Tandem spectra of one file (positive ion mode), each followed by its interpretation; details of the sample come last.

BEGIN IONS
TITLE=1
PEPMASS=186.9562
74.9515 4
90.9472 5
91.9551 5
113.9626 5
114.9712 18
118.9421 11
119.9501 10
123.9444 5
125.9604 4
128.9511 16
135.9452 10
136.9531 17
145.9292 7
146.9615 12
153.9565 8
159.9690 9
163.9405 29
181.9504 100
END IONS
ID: Likely inorganic or metal-containing ion. Confidence 0.80. RT 624 s.

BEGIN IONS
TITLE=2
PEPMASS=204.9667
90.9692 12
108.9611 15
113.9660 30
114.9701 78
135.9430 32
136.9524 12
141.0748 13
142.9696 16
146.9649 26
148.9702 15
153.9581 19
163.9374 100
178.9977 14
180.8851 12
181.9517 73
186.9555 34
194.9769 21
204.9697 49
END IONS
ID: Likely inorganic or metal-containing ion. A better scan would help confirm this. Confidence 0.78. RT 624 s.

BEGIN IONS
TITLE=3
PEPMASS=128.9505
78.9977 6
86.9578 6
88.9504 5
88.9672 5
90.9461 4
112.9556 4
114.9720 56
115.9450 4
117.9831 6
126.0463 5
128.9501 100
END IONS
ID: Likely inorganic or metal-containing ion. Confidence 0.80. RT 624 s.

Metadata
MS platform: maXis
Sample metadata: method: RP C18 LC-MS/MS positive, maXis qTOF; run type: blank
Dataset: AMG 500 antibiotics 09222016
